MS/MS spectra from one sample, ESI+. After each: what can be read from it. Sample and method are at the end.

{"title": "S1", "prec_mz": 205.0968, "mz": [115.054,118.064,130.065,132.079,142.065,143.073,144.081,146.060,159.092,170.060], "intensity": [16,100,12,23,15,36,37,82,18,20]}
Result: Likely Tryptophan, NC(Cc1c[nH]c2ccccc12)C(=O)O (C11H12N2O2, [M+H]+). Likely class: Indoles and derivatives. Confidence 0.72. Elutes at 1.0 min.
Peak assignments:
- 115.054 = C9H7+ (loss of C2H6N2O2)
- 118.064 = C8H8N+ (piece *c1c[nH]c2ccccc12)
- 130.065 = C9H8N+ indolylmethyl (quinolinium)
- 132.079 = C9H10N+ (piece *Cc1c[nH]c2ccccc12)
- 142.065 = C10H8N+ (loss of CH5NO2)
- 144.081 = C10H10N+ (loss of CH3NO2)
- 146.060 = C9H8NO+ (loss of C2H5NO)
- 159.092 = C10H11N2+ tryptophan immonium
- 170.060 = C11H8NO+ (loss of H2O + NH3)
Possible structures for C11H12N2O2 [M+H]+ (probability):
- Tryptophan, NC(Cc1c[nH]c2ccccc12)C(=O)O: 72%
- not listed: 28%

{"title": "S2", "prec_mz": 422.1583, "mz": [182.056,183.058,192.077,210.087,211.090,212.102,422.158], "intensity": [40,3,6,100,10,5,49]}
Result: Tentatively O=c1n(CCCN2CCN(c3ccc(O)c(Cl)c3)CC2)nc2n1C=CC(O)C2O (C19H24ClN5O4, [M+H]+). Likely class: Diazinanes. Confidence 0.50. Elutes at 1.1 min.
Peak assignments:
- 212.102 = C9H14N3O3+
- 422.158 = precursor
Possible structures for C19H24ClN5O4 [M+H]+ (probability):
- O=c1n(CCCN2CCN(c3ccc(O)c(Cl)c3)CC2)nc2n1C=CC(O)C2O: 50%
- not listed: 50%

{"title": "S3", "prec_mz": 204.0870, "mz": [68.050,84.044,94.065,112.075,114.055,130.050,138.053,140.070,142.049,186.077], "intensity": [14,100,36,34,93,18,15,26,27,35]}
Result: Tentatively 1-(2,3-dihydroxypropyl)-5-oxopyrrolidine-2-carboxylic acid, O=C(O)C1CCC(=O)N1CC(O)CO (C8H13NO5, [M+H]+). Likely class: Carboxylic acids and derivatives. Confidence 0.51. Elutes at 0.4 min.
Peak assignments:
- 68.050 = C4H6N+
- 84.044 = C4H6NO+
- 94.065 = C6H8N+
- 112.075 = C6H10NO+ (loss of C2H4O4)
- 114.055 = C5H8NO2+ (loss of C3H6O3)
- 130.050 = C5H8NO3+ (loss of C3H6O2)
- 138.053 = C7H8NO2+ (loss of CH6O3)
- 140.070 = C7H10NO2+ (loss of CH2O2 + H2O)
- 142.049 = C6H8NO3+ (loss of C2H6O2)
- 186.077 = C8H12NO4+ (loss of H2O)
Possible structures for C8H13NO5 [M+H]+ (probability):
- 1-(2,3-dihydroxypropyl)-5-oxopyrrolidine-2-carboxylic acid, O=C(O)C1CCC(=O)N1CC(O)CO: 51%
- 3-hydroxy-2-(4-hydroxy-2-oxopyrrolidin-1-yl)butanoic acid, CC(O)C(C(=O)O)N1CC(O)CC1=O: 4%
- O=C(O)CN1C(=O)CCC1C(O)CO (in silico): 3%
- not listed: 42%

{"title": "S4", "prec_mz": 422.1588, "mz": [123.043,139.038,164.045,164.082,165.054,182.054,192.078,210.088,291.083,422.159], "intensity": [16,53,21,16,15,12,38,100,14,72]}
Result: Ion C19H25ClN5O4+, likely [M+H]+ of C19H24ClN5O4; structure open. Confidence 0.86. Elutes at 1.7 min.
Peak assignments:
- 182.054 = C7H8N3O3+
- 291.083 = C10H16ClN4O4+
- 422.159 = precursor
Possible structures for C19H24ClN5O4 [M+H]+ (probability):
- O=c1n(CCCN2CCN(c3ccc(O)c(Cl)c3)CC2)nc2n1C=CC(O)C2O: 49%
- not listed: 51%

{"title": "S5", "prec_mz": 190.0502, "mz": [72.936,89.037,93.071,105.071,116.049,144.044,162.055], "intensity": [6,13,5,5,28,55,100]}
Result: Likely Kynurenic acid, O=C(O)c1cc(=O)c2ccccc2[nH]1 (C10H7NO3, [M+H]+). Likely class: Quinolines and derivatives. Confidence 0.77. Elutes at 1.4 min.
Peak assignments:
- 89.037 = C7H5+
- 116.049 = C8H6N+ (loss of C2H2O3)
- 144.044 = C9H6NO+ (loss of CH2O2)
- 162.055 = C9H8NO2+ (loss of CO)
Possible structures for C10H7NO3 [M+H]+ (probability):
- Kynurenic acid, O=C(O)c1cc(=O)c2ccccc2[nH]1: 77%
- 8-hydroxy-2-quinolinecarboxylic acid, O=C(O)c1ccc2cccc(O)c2n1: 5%
- not listed: 18%

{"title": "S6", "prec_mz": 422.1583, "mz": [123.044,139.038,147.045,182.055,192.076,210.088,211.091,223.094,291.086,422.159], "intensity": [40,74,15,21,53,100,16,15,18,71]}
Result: Ion C19H25ClN5O4+, likely [M+H]+ of C19H24ClN5O4; structure open. Likely class: Diazinanes. Confidence 0.87. Elutes at 1.6 min.
Peak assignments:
- 147.045 = C9H7O2+
- 422.159 = precursor
Possible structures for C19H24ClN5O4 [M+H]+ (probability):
- O=c1n(CCCN2CCN(c3ccc(O)c(Cl)c3)CC2)nc2n1C=CC(O)C2O: 49%
- not listed: 51%

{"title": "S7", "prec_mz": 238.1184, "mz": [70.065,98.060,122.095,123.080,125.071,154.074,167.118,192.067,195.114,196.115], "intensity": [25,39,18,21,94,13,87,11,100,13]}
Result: Tentative composition C11H16N3O3+. Confidence 0.68. Elutes at 0.6 min.
Peak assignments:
- 70.065 = C4H8N+
- 98.060 = C5H8NO+
- 122.095 = C8H12N+
- 125.071 = C6H9N2O+
- 167.118 = C9H15N2O+ (loss of C2HNO2)
- 192.067 = C10H10NO3+ (loss of CH6N2)
- 195.114 = C10H15N2O2+ (loss of HNCO)

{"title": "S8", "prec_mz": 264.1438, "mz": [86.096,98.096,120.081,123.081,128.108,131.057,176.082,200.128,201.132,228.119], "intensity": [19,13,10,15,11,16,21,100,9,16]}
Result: Ion C11H22NO6+, likely [M+H]+ of C11H21NO6; structure open. Likely class: Carboxylic acids and derivatives. This scan alone may not settle the call. Confidence 0.92. Elutes at 0.5 min.
Peak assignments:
- 86.096 = C5H12N+
- 98.096 = C6H12N+
- 120.081 = C8H10N+
- 128.108 = C7H14NO+
- 200.128 = C10H18NO3+ (loss of CH2O2 + H2O)
Possible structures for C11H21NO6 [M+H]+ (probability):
- CC(C)CC(NCC(=O)C(O)C(O)CO)C(=O)O: 17%
- CC(C)CC(NCC1(O)OCC(O)C1O)C(=O)O (in silico): 15%
- not listed: 68%

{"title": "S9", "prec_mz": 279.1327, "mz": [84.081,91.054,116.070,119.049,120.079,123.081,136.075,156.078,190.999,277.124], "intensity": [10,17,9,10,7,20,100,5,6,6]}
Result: [M+H]+ of C14H18N2O4; a weak lead is tyrosyl-proline, NC(Cc1ccc(O)cc1)C(=O)N1CCCC1C(=O)O or something close to it. Likely class: Carboxylic acids and derivatives. Confidence 0.58. Elutes at 0.8 min.
Peak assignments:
- 84.081 = C5H10N+
- 91.054 = C7H7+
- 116.070 = C5H10NO2+
- 119.049 = C8H7O+
- 136.075 = C8H10NO+
Possible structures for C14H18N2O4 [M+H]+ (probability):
- tyrosyl-proline, NC(Cc1ccc(O)cc1)C(=O)N1CCCC1C(=O)O: 58%
- not listed: 42%

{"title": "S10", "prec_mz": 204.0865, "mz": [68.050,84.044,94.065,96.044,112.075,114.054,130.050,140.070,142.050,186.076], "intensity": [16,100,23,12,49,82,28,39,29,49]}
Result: Tentatively 1-(2,3-dihydroxypropyl)-5-oxopyrrolidine-2-carboxylic acid, O=C(O)C1CCC(=O)N1CC(O)CO (C8H13NO5, [M+H]+). Likely class: Carboxylic acids and derivatives. Confidence 0.52. Elutes at 0.4 min.
Peak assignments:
- 68.050 = C4H6N+
- 84.044 = C4H6NO+
- 94.065 = C6H8N+
- 96.044 = C5H6NO+
- 112.075 = C6H10NO+ (loss of C2H4O4)
- 114.054 = C5H8NO2+ (loss of C3H6O3)
- 130.050 = C5H8NO3+ (loss of C3H6O2)
- 140.070 = C7H10NO2+ (loss of CH2O2 + H2O)
- 142.050 = C6H8NO3+ (loss of C2H6O2)
- 186.076 = C8H12NO4+ (loss of H2O)
Possible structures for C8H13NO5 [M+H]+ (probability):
- 1-(2,3-dihydroxypropyl)-5-oxopyrrolidine-2-carboxylic acid, O=C(O)C1CCC(=O)N1CC(O)CO: 52%
- 3-hydroxy-2-(4-hydroxy-2-oxopyrrolidin-1-yl)butanoic acid, CC(O)C(C(=O)O)N1CC(O)CC1=O: 4%
- O=C(O)CN1C(=O)CCC1C(O)CO (in silico): 3%
- not listed: 41%

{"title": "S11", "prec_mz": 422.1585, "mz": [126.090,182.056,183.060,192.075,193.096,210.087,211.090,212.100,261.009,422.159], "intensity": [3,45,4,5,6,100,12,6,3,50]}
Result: Ion C19H25ClN5O4+, likely [M+H]+ of C19H24ClN5O4; structure open. Likely class: Diazinanes. Confidence 0.85. Elutes at 1.1 min.
Peak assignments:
- 192.075 = C9H10N3O2+
- 193.096 = C10H13N2O2+
- 212.100 = C9H14N3O3+
- 422.159 = precursor
Possible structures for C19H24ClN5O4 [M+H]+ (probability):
- O=c1n(CCCN2CCN(c3ccc(O)c(Cl)c3)CC2)nc2n1C=CC(O)C2O: 50%
- not listed: 50%

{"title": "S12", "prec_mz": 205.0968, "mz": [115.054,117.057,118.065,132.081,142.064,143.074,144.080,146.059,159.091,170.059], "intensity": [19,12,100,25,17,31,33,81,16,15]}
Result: Likely Tryptophan, NC(Cc1c[nH]c2ccccc12)C(=O)O (C11H12N2O2, [M+H]+). Likely class: Indoles and derivatives. Confidence 0.72. Elutes at 1.1 min.
Peak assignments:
- 115.054 = C9H7+ (loss of C2H6N2O2)
- 118.065 = C8H8N+ (piece *c1c[nH]c2ccccc12)
- 132.081 = C9H10N+ (piece *Cc1c[nH]c2ccccc12)
- 142.064 = C10H8N+ (loss of CH5NO2)
- 144.080 = C10H10N+ (loss of CH3NO2)
- 146.059 = C9H8NO+ (loss of C2H5NO)
- 159.091 = C10H11N2+ tryptophan immonium
- 170.059 = C11H8NO+ (loss of H2O + NH3)
Possible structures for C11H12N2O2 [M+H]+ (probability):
- Tryptophan, NC(Cc1c[nH]c2ccccc12)C(=O)O: 72%
- not listed: 28%

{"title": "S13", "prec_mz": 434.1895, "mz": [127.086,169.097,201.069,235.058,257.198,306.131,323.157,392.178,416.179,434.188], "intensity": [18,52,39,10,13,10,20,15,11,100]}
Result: Ion C17H32N5O4S2+, likely [M+H]+ of C17H31N5O4S2; structure open. This scan alone may not settle the call. Confidence 0.81. Elutes at 0.5 min.
Peak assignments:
- 127.086 = C6H11N2O+
- 169.097 = C8H13N2O2+
- 257.198 = C12H25N4O2+
- 306.131 = C12H24N3O2S2+
- 323.157 = C12H27N4O2S2+
- 392.178 = C15H30N5O3S2+ (loss of C2H2O)
- 416.179 = C17H30N5O3S2+ (loss of H2O)
- 434.188 = precursor

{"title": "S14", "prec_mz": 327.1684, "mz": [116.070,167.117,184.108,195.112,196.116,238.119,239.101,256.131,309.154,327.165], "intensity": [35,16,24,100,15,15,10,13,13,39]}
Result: Ion C14H23N4O5+, likely [M+H]+ of C14H22N4O5; structure open. Confidence 0.90. Elutes at 0.7 min.
Peak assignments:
- 116.070 = C5H10NO2+
- 167.117 = C9H15N2O+
- 184.108 = C8H14N3O2+
- 195.112 = C10H15N2O2+
- 238.119 = C11H16N3O3+ (loss of C3H7NO2)
- 239.101 = C11H15N2O4+ (loss of C3H8N2O)
- 309.154 = C14H21N4O4+ (loss of H2O)
- 327.165 = precursor
Possible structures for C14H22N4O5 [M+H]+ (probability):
- Pro-Asn-Pro, NC(=O)CC(NC(=O)C1CCCN1)C(=O)N1CCCC1C(=O)O: 5%
- Asn-Pro-Pro, NC(=O)CC(N)C(=O)N1CCCC1C(=O)N1CCCC1C(=O)O: 5%
- not listed: 90%

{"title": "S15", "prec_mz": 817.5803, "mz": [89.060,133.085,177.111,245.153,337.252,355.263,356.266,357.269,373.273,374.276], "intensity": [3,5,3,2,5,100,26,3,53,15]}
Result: Tentative composition C48H81O10+. Confidence 0.72. Elutes at 5.3 min.
Peak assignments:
- 337.252 = C24H33O+
- 355.263 = C24H35O2+
- 373.273 = C24H37O3+
Possible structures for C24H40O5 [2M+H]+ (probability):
- cholic acid, CC(CCC(=O)O)C1CCC2C3C(O)CC4CC(O)CCC4(C)C3CC(O)C12C: 30%
- not listed: 70%

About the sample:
Source: Homo sapiens
Mass spectrometer: maXis
Material: feces (swab extract)
Extract: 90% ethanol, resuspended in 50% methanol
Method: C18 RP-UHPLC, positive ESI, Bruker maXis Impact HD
Study: feeding study
